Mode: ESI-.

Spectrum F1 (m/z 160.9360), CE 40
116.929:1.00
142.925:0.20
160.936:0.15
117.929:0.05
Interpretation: Likely inorganic or metal-containing ion. Retention time: 5.1 min.

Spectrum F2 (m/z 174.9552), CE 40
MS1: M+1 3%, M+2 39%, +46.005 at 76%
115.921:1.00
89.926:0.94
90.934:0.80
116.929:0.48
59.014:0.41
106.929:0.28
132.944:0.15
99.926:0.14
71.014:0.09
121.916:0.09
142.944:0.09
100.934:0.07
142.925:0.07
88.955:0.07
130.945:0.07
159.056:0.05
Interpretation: Likely inorganic or metal-containing ion. Retention time: 5.4 min.

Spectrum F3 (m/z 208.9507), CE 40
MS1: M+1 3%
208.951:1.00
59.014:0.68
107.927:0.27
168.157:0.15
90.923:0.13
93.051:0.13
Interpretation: Likely inorganic or metal-containing ion. This scan alone may not settle the call. Retention time: 5.4 min.

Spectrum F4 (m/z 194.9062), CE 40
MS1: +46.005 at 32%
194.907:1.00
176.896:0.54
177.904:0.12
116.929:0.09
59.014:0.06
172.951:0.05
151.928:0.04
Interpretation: Likely inorganic or metal-containing ion. Retention time: 5.4 min.

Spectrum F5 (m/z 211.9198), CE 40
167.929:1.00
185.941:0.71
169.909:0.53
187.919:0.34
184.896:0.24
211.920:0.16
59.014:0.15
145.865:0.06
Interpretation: Likely inorganic or metal-containing ion. The spectrum may be mixed. Retention time: 5.2 min.

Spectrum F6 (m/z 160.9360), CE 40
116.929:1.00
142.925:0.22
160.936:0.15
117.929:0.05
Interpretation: Likely inorganic or metal-containing ion. Retention time: 5.3 min.

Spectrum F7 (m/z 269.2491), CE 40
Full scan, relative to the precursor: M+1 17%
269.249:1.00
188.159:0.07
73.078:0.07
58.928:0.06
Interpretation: Composition C17H33O2-; not identified further. Retention time: 5.1 min.

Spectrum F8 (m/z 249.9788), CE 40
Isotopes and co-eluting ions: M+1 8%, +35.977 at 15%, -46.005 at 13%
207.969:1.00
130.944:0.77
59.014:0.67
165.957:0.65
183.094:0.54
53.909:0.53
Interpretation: Likely inorganic or metal-containing ion. Retention time: 5.2 min.

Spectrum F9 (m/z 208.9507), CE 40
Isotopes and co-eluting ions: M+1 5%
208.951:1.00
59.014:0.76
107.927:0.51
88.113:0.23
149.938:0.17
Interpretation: Likely inorganic or metal-containing ion. This scan alone may not settle the call. Retention time: 5.2 min.

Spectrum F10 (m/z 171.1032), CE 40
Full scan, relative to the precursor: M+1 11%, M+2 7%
171.103:1.00 <C9H15O3- (precursor)>
127.113:0.09 <C8H15O- (loss of CO2)>
60.899:0.02
Interpretation: Composition C9H15O3-; not identified further. This scan alone may not settle the call. Retention time: 5.2 min.

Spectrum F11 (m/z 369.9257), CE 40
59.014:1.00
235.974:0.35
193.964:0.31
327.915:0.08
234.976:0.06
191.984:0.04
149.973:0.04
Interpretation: Likely inorganic or metal-containing ion. Retention time: 5.3 min.

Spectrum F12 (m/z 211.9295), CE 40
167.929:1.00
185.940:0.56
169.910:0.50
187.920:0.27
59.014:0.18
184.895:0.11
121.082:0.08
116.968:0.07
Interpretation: Likely inorganic or metal-containing ion. The spectrum may be mixed. Retention time: 5.3 min.

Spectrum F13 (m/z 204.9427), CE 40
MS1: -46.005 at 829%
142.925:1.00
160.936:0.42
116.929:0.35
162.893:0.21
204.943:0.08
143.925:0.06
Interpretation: Likely inorganic or metal-containing ion. Retention time: 5.1 min.

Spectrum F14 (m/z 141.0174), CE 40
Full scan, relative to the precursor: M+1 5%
59.014:1.00 <C2H3O2- (loss of C2HF3)>
113.927:0.13
53.005:0.12 <H2FO2- (loss of C4H2F2)>
59.959:0.10
Interpretation: Ion formula probably C4H4F3O2-. Retention time: 5.2 min.
Chance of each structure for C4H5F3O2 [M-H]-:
- CCOC(=O)C(F)(F)F, p=0.28
- none of these, p=0.72

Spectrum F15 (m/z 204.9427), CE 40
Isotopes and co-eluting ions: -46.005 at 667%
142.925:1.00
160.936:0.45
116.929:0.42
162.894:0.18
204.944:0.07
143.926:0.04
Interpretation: Likely inorganic or metal-containing ion. Retention time: 5.3 min.

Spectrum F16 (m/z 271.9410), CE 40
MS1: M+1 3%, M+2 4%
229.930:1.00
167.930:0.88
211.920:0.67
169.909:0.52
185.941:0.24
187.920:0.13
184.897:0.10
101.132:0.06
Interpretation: Likely inorganic or metal-containing ion. Retention time: 5.3 min.

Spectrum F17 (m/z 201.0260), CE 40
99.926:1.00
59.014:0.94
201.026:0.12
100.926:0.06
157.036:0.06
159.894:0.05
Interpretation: Likely inorganic or metal-containing ion. Retention time: 5.2 min.

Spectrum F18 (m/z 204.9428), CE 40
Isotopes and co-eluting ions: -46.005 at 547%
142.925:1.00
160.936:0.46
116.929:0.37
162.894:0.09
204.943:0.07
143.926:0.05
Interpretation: Likely inorganic or metal-containing ion. Retention time: 5.4 min.

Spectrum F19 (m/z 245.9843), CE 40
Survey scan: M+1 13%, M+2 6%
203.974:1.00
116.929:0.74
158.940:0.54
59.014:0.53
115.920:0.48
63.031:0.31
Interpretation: Likely inorganic or metal-containing ion. Retention time: 5.1 min.

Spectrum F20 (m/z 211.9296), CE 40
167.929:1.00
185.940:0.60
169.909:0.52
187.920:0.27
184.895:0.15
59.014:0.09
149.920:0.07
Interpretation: Likely inorganic or metal-containing ion. The spectrum may be mixed. Retention time: 5.1 min.

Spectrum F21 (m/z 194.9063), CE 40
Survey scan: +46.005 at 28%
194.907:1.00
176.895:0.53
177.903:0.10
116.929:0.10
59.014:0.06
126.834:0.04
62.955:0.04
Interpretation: Likely inorganic or metal-containing ion. Retention time: 5.2 min.

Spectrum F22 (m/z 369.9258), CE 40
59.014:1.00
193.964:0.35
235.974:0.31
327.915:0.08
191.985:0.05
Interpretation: Likely inorganic or metal-containing ion. Retention time: 5.1 min.

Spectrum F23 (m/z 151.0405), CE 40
136.017:1.00 <C7H4O3-•>
151.041:0.33 <C8H7O3- (precursor)>
118.900:0.33
123.046:0.16 <C7H7O2- (loss of CO)>
91.025:0.14
77.034:0.12
111.017:0.12
Interpretation: [M-H]- of C8H8O3; best candidate, uncertain: 2-hydroxy-4-methoxybenzaldehyde, COc1ccc(C=O)c(O)c1. Retention time: 5.4 min.
Chance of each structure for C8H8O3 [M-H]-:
- 2-hydroxy-4-methoxybenzaldehyde, COc1ccc(C=O)c(O)c1, p=0.52
- Methyl salicylate, COC(=O)c1ccccc1O, p=0.06
- Vanillin, COc1cc(C=O)ccc1O, p=0.03
- none of these, p=0.39

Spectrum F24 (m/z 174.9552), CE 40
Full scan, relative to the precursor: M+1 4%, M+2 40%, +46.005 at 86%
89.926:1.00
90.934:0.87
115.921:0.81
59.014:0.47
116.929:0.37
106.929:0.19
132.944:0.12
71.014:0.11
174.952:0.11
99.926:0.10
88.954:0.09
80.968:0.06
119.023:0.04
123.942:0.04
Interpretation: Likely inorganic or metal-containing ion. Retention time: 5.2 min.

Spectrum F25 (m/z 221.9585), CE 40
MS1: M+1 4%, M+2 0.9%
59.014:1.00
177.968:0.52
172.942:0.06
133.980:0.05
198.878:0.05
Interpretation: Precursor loses CO2 to 177.968. No confident formula. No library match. Retention time: 5.3 min.

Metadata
Instrument: Thermo Q Exactive HF hybrid Orbitrap
Run type: pooled QC
Sample: chromatography: Reversed phase; Thermo Hypersil GOLD aQ (100 x 2.1mm,1.9um); material: Brain cortex
Title: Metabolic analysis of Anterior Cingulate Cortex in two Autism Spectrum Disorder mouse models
